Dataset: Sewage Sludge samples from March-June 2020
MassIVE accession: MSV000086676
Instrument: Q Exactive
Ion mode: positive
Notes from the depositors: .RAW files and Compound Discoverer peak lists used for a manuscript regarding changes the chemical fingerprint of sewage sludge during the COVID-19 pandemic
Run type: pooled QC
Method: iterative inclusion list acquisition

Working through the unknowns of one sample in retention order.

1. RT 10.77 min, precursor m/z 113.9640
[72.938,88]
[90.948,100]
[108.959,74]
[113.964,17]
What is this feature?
Reads as iron adduct ion (FeC2H4NO+). Estimated probability 0.97.

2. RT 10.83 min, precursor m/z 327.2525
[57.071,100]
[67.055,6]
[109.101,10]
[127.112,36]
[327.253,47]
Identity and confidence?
Ion formula probably C19H35O4+.
Annotated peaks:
57.071 C4H9+
67.055 C5H7+
109.101 C8H13+
127.112 C8H15O+
327.253 C19H35O4+ (precursor)

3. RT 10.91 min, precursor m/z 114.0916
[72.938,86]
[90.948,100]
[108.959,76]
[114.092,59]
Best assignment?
Ion formula probably C6H12NO+. Much of the strong signal is not assigned to this ion.

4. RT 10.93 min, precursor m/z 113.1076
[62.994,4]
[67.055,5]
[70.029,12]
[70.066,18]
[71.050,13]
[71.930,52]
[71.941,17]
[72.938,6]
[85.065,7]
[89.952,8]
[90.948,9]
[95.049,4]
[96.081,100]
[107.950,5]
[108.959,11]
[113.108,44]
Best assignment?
Ion C6H13N2+, likely [M+H]+ of C6H12N2; structure open. Estimated probability 0.71.
Annotated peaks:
67.055 C5H7+ (CH6N2 lost)
70.066 C4H8N+ (C2H5N lost)
96.081 C6H10N+ (NH3 lost)
113.108 C6H13N2+ (precursor)

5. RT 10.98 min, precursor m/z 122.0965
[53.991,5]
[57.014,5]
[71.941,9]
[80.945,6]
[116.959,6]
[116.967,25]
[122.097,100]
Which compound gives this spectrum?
Ion formula probably C8H12N+. This scan alone may not settle the call.

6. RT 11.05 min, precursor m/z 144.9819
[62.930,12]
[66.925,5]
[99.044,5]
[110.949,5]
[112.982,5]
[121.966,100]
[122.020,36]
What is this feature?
Reads as inorganic or metal-containing ion. Estimated probability 0.80.

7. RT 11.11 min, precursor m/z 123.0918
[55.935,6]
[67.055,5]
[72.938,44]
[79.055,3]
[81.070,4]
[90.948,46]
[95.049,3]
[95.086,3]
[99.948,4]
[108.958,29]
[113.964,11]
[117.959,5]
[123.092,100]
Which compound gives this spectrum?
Ion formula probably C7H11N2+. This spectrum alone may not be enough to confirm it. Much of the strong signal is not assigned to this ion.

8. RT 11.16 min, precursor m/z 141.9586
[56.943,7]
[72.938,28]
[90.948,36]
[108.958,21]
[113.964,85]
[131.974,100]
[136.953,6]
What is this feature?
Reads as inorganic or metal-containing ion. Estimated probability 0.80.

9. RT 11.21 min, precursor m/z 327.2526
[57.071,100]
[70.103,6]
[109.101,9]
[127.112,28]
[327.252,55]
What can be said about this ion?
Ion formula probably C19H35O4+.
Annotated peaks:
57.071 C4H9+
109.101 C8H13+
127.112 C8H15O+
327.252 C19H35O4+ (precursor)

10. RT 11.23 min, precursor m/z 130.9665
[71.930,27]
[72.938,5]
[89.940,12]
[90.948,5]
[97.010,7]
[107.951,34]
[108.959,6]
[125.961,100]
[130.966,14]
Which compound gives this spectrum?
Reads as inorganic or metal-containing ion. Estimated probability 0.80.

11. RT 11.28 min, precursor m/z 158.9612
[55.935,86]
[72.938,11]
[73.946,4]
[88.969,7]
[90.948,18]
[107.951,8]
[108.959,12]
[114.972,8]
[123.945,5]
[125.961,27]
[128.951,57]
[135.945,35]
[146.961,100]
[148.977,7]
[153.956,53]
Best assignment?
Reads as inorganic or metal-containing ion. Estimated probability 0.80.

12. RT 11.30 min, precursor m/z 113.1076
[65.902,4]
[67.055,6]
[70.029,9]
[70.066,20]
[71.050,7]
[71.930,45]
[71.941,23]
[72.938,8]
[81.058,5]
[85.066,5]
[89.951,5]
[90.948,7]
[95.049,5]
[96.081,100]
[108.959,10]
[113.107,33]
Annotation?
Ion C6H13N2+, likely [M+H]+ of C6H12N2; structure open. Estimated probability 0.71.
Annotated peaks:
67.055 C5H7+ (CH6N2 lost)
70.066 C4H8N+ (C2H5N lost)
96.081 C6H10N+ (NH3 lost)
113.107 C6H13N2+ (precursor)

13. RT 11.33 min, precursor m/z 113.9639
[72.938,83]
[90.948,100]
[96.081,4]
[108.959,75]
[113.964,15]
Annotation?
Reads as iron adduct ion (FeC2H4NO+). Estimated probability 0.97.

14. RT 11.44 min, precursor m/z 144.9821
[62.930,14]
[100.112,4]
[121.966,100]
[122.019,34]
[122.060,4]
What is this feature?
Reads as inorganic or metal-containing ion. Estimated probability 0.80.

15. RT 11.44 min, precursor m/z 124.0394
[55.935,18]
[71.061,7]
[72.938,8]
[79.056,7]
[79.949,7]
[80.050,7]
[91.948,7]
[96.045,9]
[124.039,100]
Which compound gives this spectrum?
Ion formula C6H6NO2+; adduct and structure open. May be an in-source fragment.

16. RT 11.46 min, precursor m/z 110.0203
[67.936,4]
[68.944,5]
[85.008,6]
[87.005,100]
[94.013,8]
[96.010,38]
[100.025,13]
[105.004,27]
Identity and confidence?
Reads as magnesium adduct ion (MgC2H4N3O+). Estimated probability 0.92.

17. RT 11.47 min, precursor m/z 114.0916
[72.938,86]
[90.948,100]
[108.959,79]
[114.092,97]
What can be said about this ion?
Ion formula probably C6H12NO+. Much of the strong signal is not assigned to this ion.

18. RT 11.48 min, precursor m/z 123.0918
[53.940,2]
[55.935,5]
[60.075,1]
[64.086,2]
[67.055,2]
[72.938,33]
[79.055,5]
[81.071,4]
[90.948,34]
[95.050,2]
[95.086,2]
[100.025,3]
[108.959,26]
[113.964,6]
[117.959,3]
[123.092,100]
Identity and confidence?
Ion formula probably C7H11N2+. This spectrum alone may not be enough to confirm it.

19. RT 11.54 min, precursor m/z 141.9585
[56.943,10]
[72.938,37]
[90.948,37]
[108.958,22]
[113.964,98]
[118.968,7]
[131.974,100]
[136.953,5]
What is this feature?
Reads as inorganic or metal-containing ion. Estimated probability 0.80.

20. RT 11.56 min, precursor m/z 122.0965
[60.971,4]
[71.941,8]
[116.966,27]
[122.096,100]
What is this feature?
Ion formula probably C8H12N+. This scan alone may not settle the call.

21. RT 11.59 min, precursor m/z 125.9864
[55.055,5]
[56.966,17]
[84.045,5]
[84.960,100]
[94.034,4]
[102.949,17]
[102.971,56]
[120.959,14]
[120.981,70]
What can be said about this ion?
Reads as inorganic or metal-containing ion. Estimated probability 0.80.

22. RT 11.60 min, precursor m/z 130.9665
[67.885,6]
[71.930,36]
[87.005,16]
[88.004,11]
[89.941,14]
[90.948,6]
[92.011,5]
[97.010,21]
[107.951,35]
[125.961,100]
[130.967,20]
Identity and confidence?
Reads as inorganic or metal-containing ion. Estimated probability 0.80.

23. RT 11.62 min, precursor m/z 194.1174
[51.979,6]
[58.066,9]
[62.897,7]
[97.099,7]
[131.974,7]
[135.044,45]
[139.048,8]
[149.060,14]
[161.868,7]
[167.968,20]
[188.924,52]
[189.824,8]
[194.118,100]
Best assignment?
Ion formula C11H16NO2+; adduct and structure open. This scan alone may not settle the call.

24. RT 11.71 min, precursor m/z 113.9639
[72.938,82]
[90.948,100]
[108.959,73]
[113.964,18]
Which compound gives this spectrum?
Reads as iron adduct ion (FeC2H4NO+). Estimated probability 0.97.

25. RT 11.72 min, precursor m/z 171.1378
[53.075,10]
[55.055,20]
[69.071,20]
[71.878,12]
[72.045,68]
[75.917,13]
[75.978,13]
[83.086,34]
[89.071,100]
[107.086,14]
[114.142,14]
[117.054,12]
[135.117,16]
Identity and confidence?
Ion C10H19O2+, likely [M+H]+ of C10H18O2; structure open.
